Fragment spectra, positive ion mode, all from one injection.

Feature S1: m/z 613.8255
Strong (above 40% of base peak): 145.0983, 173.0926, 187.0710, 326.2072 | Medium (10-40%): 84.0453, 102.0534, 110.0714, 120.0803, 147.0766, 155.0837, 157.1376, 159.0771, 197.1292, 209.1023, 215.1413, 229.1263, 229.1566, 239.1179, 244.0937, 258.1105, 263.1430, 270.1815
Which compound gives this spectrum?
Small ions: 102.0534 C4H8NO2+, 84.0453 C4H6NO+. No confident formula. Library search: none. RT = 4.1 min

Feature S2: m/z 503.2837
Strong (above 40% of base peak): 390.2020, 503.2845 [C24H40N4NaO6+ precursor] | Medium (10-40%): 293.1493, 360.2248, 406.2318 | Weak (below 10%): 138.0527, 184.0764 [C12H10NO+], 196.0963, 205.1313, 235.1060, 263.1434, 264.1423 [C11H22NO6+], 269.1289, 294.1491 [C17H21NNaO2+], 348.1913, 360.1893, 361.2260, 389.2189, 391.2029, 392.2016 [C19H31NNaO6+], 407.2296, 459.2929 [C23H40N4NaO4+ loss of CO2]
Which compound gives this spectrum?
C24H40N4NaO6+; most likely C24H40N4O6 as [M+Na]+. No structure assigned. Another ion of the same compound would help confirm this. RT = 4.2 min

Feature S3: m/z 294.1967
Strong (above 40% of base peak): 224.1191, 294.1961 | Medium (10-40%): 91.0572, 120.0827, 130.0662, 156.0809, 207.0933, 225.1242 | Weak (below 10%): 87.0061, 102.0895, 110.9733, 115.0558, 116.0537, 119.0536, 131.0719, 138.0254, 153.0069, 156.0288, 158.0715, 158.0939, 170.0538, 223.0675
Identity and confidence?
Tentative formulas, best first: C19H24N3+ (score 0.67, explains 53%). If right, neutral C19H23N3, [M+H]+. Assuming C19H24N3+: main product ions: 224.1191 C14H14N3+, 207.0933 C14H11N2+, 158.0715 C9H8N3+, 156.0809 C11H10N+, 130.0662 C9H8N+, 120.0827 C8H10N+, 115.0558 C9H7+. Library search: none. RT = 4.3 min

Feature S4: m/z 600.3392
Strong (above 40% of base peak): 263.1403, 360.1926, 473.2739 [C25H37N4O5+] | Medium (10-40%): 86.0990, 120.0789, 126.0572, 169.1349 [C9H17N2O+], 183.1496 [C10H19N2O+], 184.0774 [C12H10NO+], 195.1148, 217.1370, 229.1582 [C16H21O+], 230.1134 [C9H16N3O4+], 241.1590 [C17H21O+], 244.1322, 264.1404 [C18H18NO+], 297.2026 [C12H29N2O6+], 328.1677, 332.1649 [C22H22NO2+], 337.2080 [C13H29N4O6+], 361.1974, 376.2162
What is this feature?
C31H46N5O7+; most likely C31H45N5O7 as [M+H]+. No structure assigned. Class: Polypeptides. A better scan would help confirm this. RT = 4.3 min

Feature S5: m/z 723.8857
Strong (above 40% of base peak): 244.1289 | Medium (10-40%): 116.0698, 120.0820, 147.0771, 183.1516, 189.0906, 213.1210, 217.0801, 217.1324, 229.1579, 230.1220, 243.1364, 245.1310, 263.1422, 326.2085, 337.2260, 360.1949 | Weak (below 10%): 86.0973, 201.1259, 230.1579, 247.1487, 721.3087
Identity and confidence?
Small ions: 116.0698 C5H10NO2+, 86.0973 C5H12N+. No confident formula. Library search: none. RT = 4.3 min

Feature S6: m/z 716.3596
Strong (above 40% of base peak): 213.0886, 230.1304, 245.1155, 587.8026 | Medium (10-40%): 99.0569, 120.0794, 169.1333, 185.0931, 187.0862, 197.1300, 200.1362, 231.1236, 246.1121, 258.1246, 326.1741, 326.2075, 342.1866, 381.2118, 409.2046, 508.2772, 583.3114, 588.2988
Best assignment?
Small ions: 99.0569 C4H7N2O+. No confident formula. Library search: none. RT = 4.4 min

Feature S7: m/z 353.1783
Strong (above 40% of base peak): 353.1776 [C23H21N4+ precursor] | Medium (10-40%): 195.0937 [C13H11N2+], 221.0968, 236.1192 [C15H14N3+], 237.1239 | Weak (below 10%): 98.0631, 120.0841, 130.0652 [C9H8N+], 154.0653 [C11H8N+], 157.0796, 170.0994, 183.0842, 208.0916, 210.1067, 215.0116, 220.0892 [C14H10N3+], 222.1002 [C14H12N3+], 224.1169 [C14H14N3+], 228.1151, 233.1946, 238.1342 [C15H16N3+], 338.1611
Identity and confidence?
Tentative composition C23H21N4+. A better scan would help confirm this. RT = 4.6 min

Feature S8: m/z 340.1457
Strong (above 40% of base peak): 223.0888 [C14H11N2O+] | Medium (10-40%): 168.0827 [C12H10N+], 224.0907, 340.1451 [C22H18N3O+ precursor] | Weak (below 10%): 167.0751, 195.0921 [C13H11N2+]
Which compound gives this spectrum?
Tentative composition C22H18N3O+. RT = 4.6 min.
Ranked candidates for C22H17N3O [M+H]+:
- Lysiformine, Oc1cnc(Cc2c[nH]c3ccccc23)cc1-c1c[nH]c2ccccc12, p=0.46
- not listed, p=0.54

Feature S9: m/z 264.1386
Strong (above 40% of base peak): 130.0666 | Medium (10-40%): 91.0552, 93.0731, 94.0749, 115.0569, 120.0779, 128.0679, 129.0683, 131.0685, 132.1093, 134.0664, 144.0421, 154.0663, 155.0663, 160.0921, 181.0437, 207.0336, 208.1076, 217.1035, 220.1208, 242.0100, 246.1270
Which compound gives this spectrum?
Neutral losses: H2O to 246.1270. No confident formula. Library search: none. RT = 5.0 min

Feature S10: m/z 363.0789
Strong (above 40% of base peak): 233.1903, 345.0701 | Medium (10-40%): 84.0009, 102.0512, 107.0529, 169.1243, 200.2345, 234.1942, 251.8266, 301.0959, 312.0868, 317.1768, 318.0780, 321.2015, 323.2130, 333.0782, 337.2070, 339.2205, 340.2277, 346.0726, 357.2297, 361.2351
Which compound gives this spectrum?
Neutral losses: H2O to 345.0701. Small ions: 169.1243 C10H17O2+. No confident formula. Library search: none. RT = 5.1 min

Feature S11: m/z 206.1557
Strong (above 40% of base peak): 105.0715 [C8H9+] | Medium (10-40%): 103.0543 [C8H7+], 106.0749 | Weak (below 10%): 77.0358, 78.0440, 78.0563, 92.0636, 94.0656 [C6H8N+], 102.0958, 104.0606, 109.9979, 110.1063, 134.0911, 137.0420, 143.0044, 144.0498, 144.9698, 145.0320, 147.1173 [C11H15+ loss of C2H5NO], 153.0295, 189.0603, 189.1013
Best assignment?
The ion is C13H20NO+. A better scan would help confirm this. RT = 5.4 min

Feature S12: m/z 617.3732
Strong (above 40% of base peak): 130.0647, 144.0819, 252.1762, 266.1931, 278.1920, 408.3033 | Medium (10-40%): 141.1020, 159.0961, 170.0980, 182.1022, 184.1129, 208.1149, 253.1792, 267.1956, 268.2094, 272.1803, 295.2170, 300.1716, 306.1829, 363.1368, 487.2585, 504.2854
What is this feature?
No confident formula. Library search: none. RT = 5.6 min

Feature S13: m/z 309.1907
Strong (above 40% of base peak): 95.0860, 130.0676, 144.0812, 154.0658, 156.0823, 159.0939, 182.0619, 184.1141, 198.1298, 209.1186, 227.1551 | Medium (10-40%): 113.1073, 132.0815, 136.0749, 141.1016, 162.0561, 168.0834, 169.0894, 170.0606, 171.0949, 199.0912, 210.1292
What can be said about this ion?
Small ions: 113.1073 C6H13N2+. No confident formula. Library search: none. RT = 5.6 min

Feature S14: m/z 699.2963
Strong (above 40% of base peak): 361.1431, 362.1489 | Medium (10-40%): 363.1509, 379.1481 | Weak (below 10%): 101.0740, 109.1053, 154.0047, 235.1091, 241.1487, 293.0798, 337.1955, 339.1758, 343.2044, 352.6753, 357.2217, 361.1974 [C28H25+], 424.1898, 485.9928, 498.1448, 599.6915, 645.5583, 673.1292
Identity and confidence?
Tentatively 2,5-bis(3-indolylmethyl)pyrazine, c1ccc2c(Cc3cnc(Cc4c[nH]c5ccccc45)cn3)c[nH]c2c1 or a related isomer (C22H18N4, [2M+Na]+). Class: Indoles and derivatives. Another ion of the same compound would help confirm this. RT = 5.8 min

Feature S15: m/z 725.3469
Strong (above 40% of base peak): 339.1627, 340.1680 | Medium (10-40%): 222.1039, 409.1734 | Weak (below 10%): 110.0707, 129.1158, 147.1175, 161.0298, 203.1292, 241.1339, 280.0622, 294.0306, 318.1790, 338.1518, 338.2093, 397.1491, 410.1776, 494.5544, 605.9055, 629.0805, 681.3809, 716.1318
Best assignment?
No confident formula. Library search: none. RT = 5.8 min

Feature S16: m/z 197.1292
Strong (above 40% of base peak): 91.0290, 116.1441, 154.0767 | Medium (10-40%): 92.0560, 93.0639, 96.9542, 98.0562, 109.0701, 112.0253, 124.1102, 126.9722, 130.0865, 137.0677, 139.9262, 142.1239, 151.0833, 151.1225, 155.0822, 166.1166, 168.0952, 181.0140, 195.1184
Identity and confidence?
Neutral losses: C3H6 to 155.0822, CH2O2 to 151.1225. No confident formula. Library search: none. RT = 6.0 min

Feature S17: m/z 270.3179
Strong (above 40% of base peak): 270.3176 [C18H40N+ precursor] | Medium (10-40%): 186.2234 [C12H28N+ loss of C6H12] | Weak (below 10%): 102.1297 [C6H16N+], 114.1291, 184.2072 [C12H26N+ loss of C6H14], 185.2108, 187.2255
Which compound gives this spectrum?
Tentative composition C18H40N+. Class: Organonitrogen compounds. A better scan would help confirm this. RT = 6.9 min

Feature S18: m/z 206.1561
Strong (above 40% of base peak): 105.0714 [C8H9+] | Medium (10-40%): 103.0546 [C8H7+], 106.0733 | Weak (below 10%): 53.9199, 69.0575, 77.0411, 79.0568, 95.0922, 105.1086, 105.1452, 118.0931, 120.0801 [C8H10N+ loss of C5H10O], 121.0805, 123.0938, 134.0684, 137.1051, 144.8958, 151.0444, 159.9998, 168.1031, 170.0649, 171.0306
Annotation?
The ion is C13H20NO+. A better scan would help confirm this. RT = 7.5 min

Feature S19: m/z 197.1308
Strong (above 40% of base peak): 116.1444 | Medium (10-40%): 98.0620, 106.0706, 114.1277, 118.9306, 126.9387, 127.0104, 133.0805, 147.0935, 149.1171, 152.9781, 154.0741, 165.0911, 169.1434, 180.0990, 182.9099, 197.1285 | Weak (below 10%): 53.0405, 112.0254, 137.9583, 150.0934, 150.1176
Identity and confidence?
Small ions: 116.1444 C7H18N+, 53.0405 C4H5+. No confident formula. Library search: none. RT = 7.6 min

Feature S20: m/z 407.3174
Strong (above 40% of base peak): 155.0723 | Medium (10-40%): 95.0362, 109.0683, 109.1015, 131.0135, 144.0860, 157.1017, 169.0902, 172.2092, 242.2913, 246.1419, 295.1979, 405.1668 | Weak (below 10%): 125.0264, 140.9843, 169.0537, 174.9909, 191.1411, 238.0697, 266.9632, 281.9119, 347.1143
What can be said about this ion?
No confident formula. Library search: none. RT = 8.8 min

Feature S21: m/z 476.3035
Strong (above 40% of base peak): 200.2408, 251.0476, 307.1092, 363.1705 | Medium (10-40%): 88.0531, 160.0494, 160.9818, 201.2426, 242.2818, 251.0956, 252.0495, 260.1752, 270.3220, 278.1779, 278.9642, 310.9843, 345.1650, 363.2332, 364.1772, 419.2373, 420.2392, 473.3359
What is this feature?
Neutral losses: C4H8 to 420.2392. Tentative formulas, best first: C24H46NO6S+ (score 0.10, explains 65%). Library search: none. RT = 9.1 min

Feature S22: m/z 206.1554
Strong (above 40% of base peak): 103.0547 [C8H7+], 105.0708 [C8H9+] | Medium (10-40%): 106.0745 | Weak (below 10%): 64.9445, 77.0410, 79.0556 [C6H7+], 104.0534, 107.0605, 108.0571, 119.0647, 122.0936, 123.0427, 133.9713, 148.0807, 148.1024, 149.0751, 150.0318, 153.0538, 162.0450, 176.0577, 190.1165, 204.1071
Annotation?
Tentative composition C13H20NO+. A better scan would help confirm this. RT = 10.2 min

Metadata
Source given for the study: environmental samples
Acquired on: maXis
Preparation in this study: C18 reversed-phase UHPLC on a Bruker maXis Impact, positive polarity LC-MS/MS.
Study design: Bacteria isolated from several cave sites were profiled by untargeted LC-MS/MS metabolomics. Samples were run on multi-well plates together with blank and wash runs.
Setting: cave
Material: bacterial isolate
Dataset: Cave Bacteria Metabolic Profiling
Tags: Cave Bacteria
Accession: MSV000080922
